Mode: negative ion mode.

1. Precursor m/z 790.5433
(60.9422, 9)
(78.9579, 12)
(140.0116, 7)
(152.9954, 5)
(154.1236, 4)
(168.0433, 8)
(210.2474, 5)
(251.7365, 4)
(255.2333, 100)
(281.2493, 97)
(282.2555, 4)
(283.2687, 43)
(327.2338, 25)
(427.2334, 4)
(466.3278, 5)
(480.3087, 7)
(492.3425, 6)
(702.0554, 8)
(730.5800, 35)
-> Likely formula C45H78NO8P ([M-H]-, ion C45H77NO8P-). Confidence 0.91. The spectrum may be mixed. RT = 667 s.
Peaks:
  327.2338 C22H31O2-
  281.2493 C18H33O2-
  255.2333 C16H31O2-
  168.0433 C4H11NO4P-
  140.0116 C2H7NO4P-
Candidates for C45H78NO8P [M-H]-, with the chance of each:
  PE-NMe2(22:6(4Z,7Z,10Z,13Z,16Z,19Z)/16:0), CCC=CCC=CCC=CCC=CCC=CCC=CCCC(=O)OCC(COP(=O)(O)OCCN(C)C)OC(=O)CCCCCCCCCCCCCCC, p=0.14
  PE-NMe2(16:0/22:6(4Z,7Z,10Z,13Z,16Z,19Z)), CCC=CCC=CCC=CCC=CCC=CCC=CCCC(=O)OC(COC(=O)CCCCCCCCCCCCCCC)COP(=O)(O)OCCN(C)C, p=0.13
  PE-NMe2(20:5(5Z,8Z,11Z,14Z,17Z)/18:1(9Z)), CCC=CCC=CCC=CCC=CCC=CCCCC(=O)OCC(COP(=O)(O)OCCN(C)C)OC(=O)CCCCCCCC=CCCCCCCCC, p=0.09
  PE-NMe2(18:1(9Z)/20:5(5Z,8Z,11Z,14Z,17Z)), CCC=CCC=CCC=CCC=CCC=CCCCC(=O)OC(COC(=O)CCCCCCCC=CCCCCCCCC)COP(=O)(O)OCCN(C)C, p=0.07
  not listed, p=0.57

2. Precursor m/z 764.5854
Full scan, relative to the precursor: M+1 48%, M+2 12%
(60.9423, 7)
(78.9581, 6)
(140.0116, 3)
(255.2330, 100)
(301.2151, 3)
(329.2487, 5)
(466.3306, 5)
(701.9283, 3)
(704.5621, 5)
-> Ion formula C41H83NO9P-; adduct and structure open. RT = 667 s

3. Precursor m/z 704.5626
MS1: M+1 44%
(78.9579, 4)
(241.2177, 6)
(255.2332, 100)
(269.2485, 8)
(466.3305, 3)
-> Likely formula C39H80NO7P ([M-H]-, ion C39H79NO7P-). Likely class: Glycerophospholipids. Confidence 0.96. RT = 667 s.
Peaks:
  255.2332 C16H31O2-
  241.2177 C15H29O2-

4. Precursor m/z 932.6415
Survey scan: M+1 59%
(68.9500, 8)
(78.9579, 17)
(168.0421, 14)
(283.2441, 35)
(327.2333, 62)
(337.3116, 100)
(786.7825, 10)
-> Tentatively the lipid PC 44:7 (C52H90NO8P, [M+HCOO]-). Confidence 0.60. RT = 667 s.
Peaks:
  337.3116 C22H41O2-
  327.2333 C22H31O2-
  283.2441 C21H31-

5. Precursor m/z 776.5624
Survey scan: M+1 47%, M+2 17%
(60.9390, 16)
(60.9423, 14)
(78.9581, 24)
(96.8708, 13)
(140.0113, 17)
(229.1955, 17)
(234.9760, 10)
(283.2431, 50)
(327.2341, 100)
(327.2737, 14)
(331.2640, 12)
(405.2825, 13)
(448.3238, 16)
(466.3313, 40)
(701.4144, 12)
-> Ion formula C45H79NO7P-; adduct and structure open. A better scan would help confirm this. RT = 669 s

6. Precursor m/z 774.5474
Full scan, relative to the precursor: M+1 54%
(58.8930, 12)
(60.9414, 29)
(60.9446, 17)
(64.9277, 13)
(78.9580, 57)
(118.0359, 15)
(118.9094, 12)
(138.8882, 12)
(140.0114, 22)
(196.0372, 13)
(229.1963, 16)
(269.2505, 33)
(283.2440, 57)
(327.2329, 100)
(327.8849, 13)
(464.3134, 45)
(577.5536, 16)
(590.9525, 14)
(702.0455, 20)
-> Best ion formula, uncertain: C45H77NO7P-. A better scan would help confirm this. RT = 669 s

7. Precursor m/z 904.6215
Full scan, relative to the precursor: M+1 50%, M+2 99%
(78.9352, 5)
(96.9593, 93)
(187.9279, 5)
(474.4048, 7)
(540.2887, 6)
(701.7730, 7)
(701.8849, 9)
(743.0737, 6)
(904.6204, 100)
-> Best ion formula, uncertain: C48H90NO12S-. RT = 669 s

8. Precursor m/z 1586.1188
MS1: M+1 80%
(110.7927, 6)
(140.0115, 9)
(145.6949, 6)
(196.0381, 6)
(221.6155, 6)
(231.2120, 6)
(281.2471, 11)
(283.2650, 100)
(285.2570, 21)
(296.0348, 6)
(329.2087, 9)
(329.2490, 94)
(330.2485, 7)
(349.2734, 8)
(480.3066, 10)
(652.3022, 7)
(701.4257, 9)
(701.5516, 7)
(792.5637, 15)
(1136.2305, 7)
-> Lipid PE 40:5 (C45H80NO8P, [2M-H]-); chains and positions are not fixed. Another ion of the same compound would help confirm this. Confidence 0.91. RT = 670 s.
Peaks:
  349.2734 C17H37N2O5-
  329.2490 C22H33O2-
  329.2087 C16H29N2O5-
  296.0348 C12H11NO6P-
  285.2570 C16H33N2O2-
  283.2650 C18H35O2-
  231.2120 C17H27-
  196.0381 C5H11NO5P-
  140.0115 C2H7NO4P-

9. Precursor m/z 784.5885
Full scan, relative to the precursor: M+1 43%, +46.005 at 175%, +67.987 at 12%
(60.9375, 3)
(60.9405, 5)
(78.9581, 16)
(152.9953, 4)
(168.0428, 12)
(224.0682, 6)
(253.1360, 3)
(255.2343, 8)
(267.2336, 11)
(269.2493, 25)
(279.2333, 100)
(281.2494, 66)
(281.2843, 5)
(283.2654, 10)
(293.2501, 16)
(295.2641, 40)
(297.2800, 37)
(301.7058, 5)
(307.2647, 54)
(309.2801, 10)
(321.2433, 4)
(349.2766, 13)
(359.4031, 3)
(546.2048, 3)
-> Likely formula C44H84NO8P ([M-H]-, ion C44H83NO8P-). Confidence 0.79. RT = 670 s.
Peaks:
  349.2766 C22H37O3-
  307.2647 C20H35O2-
  293.2501 C19H33O2-
  283.2654 C18H35O2-
  281.2494 C18H33O2-
  279.2333 C18H31O2-
  269.2493 C17H33O2-
  267.2336 C17H31O2-
  255.2343 C16H31O2-
  168.0428 C8H8O4-•

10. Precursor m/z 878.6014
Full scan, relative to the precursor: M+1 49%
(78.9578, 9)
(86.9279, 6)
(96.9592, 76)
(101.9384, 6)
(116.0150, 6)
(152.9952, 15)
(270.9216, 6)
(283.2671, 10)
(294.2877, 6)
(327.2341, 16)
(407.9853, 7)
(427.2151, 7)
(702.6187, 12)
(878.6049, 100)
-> Best ion formula, uncertain: C46H88NO12S-. RT = 671 s

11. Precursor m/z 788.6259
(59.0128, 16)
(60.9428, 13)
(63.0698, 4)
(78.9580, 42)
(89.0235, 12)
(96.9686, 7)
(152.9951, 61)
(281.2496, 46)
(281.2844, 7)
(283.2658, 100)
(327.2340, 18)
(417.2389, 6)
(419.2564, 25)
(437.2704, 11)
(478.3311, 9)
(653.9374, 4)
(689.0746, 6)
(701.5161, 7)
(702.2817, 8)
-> Tentatively the lipid HexCer 37:0;O2 (C43H85NO8, [M+HCOO]-). The spectrum may be mixed. RT = 674 s

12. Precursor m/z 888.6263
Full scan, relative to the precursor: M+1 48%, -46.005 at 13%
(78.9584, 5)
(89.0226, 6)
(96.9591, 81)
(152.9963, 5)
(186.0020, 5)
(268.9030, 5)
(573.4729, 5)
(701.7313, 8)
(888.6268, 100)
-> Best ion formula, uncertain: C48H90NO11S-. RT = 674 s

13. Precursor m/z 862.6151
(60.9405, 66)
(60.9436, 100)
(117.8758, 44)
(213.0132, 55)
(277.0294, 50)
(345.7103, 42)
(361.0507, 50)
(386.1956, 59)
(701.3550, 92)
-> Best ion formula, uncertain: C46H89NO11P-. Another ion of the same compound would help confirm this. The spectrum may be mixed. RT = 677 s

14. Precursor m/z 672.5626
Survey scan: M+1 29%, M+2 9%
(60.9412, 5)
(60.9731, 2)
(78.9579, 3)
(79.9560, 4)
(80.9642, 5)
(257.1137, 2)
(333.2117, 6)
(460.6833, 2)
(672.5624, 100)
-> Reads as inorganic or metal-containing ion. Confidence 0.65. RT = 677 s

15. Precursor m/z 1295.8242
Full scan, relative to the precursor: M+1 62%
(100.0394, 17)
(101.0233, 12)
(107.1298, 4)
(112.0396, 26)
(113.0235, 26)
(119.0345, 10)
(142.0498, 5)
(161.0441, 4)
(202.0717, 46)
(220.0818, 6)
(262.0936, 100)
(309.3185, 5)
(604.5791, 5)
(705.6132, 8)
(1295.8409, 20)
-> Best ion formula, uncertain: C65H119N2O23-. Another ion of the same compound would help confirm this. RT = 679 s

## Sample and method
Organism: Danio rerio
MS platform: Thermo Q Exactive HF-X Orbitrap
Method: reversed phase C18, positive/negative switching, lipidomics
Genotype: tango2 mutant
Material: muscle
Time: 4 weeks
Sample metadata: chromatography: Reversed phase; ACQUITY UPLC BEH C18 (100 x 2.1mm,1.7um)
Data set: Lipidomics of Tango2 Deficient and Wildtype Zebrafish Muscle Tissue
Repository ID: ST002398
